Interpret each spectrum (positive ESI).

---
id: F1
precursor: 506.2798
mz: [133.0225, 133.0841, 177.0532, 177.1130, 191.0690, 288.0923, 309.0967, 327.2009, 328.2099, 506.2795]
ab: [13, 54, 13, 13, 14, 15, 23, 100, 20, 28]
Ion C20H44NO13+, likely [M+NH4]+ of C20H40O13; structure open. Likely class: Organooxygen compounds. A better scan would help confirm this. RT = 84 s.
Chance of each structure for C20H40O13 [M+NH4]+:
- OCCOCCOCCOCCOCCOCCOCCOC1OC(CO)C(O)C(O)C1O (in silico) (0.16)
- none of these (0.84)
Fragment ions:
- 133.0841: C6H13O3+
- 177.0532: C10H9O3+
- 177.1130: C8H17O4+
- 191.0690: C11H11O3+
- 288.0923: C8H18NO10+
- 327.2009: C14H31O8+
- 328.2099: C17H30NO5+
- 506.2795: C20H44NO13+ precursor

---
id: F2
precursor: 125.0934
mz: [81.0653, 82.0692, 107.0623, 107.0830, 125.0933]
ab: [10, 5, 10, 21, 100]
Ion formula probably C6H14NaO+. RT = 103 s

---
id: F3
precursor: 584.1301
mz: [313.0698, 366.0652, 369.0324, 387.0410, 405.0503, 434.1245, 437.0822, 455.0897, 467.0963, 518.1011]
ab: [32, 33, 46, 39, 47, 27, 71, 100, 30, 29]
Losses from the precursor: C5H7NO3 to 455.0897. Ranked ion formulas (unconfirmed): C33H23NNaO8+, score 0.09. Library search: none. RT = 135 s

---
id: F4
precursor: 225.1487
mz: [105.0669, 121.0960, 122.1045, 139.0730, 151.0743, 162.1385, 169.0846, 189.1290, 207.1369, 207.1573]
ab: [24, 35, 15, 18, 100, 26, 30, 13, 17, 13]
Ion formula probably C13H21O3+. RT = 158 s.
Fragment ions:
- 151.0743: C9H11O2+
- 169.0846: C9H13O3+
- 207.1369: C13H19O2+

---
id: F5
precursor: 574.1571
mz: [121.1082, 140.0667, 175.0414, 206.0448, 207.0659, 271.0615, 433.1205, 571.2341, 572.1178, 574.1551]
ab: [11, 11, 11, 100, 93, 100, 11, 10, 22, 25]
Ion C27H28NO13+, likely [M+H]+ of C27H27NO13; structure open. Likely class: Organooxygen compounds. A better scan would help confirm this. RT = 163 s.
Fragment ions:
- 206.0448: C10H8NO4+
- 207.0659: C11H11O4+
- 574.1551: C27H28NO13+ precursor

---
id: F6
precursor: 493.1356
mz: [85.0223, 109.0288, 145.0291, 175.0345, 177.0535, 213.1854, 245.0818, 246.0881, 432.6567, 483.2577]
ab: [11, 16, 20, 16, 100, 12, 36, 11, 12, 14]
Ion formula C23H25O12+; adduct and structure open. A better scan would help confirm this. RT = 174 s.
Fragment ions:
- 109.0288: C6H5O2+
- 145.0291: C9H5O2+
- 177.0535: C10H9O3+
- 245.0818: C14H13O4+

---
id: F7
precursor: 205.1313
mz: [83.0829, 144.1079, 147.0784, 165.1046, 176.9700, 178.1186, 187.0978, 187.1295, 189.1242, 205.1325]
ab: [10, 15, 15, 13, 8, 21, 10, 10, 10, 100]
Ion formula C10H18N2NaO+; adduct and structure open. A better scan would help confirm this. RT = 176 s

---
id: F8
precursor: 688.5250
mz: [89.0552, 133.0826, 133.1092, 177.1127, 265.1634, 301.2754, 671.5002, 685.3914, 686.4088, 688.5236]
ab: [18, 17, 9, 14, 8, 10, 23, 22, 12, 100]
Ion formula probably C34H74NO12+. A better scan would help confirm this. RT = 503 s

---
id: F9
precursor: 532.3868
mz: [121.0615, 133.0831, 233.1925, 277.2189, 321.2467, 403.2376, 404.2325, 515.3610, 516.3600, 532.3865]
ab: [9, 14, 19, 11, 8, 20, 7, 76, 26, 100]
Ion formula C28H54NO8+; adduct and structure open. RT = 519 s

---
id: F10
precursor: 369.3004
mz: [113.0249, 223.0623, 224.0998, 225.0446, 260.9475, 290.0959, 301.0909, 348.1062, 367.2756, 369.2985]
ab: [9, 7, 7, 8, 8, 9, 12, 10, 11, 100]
Ion formula C20H42NaO4+; adduct and structure open. Another ion of the same compound would help confirm this. RT = 580 s

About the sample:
Source: Citrus sinensis
Instrument: maXis 4G
Material: leaf
Extract: ethanol (100%)
Project: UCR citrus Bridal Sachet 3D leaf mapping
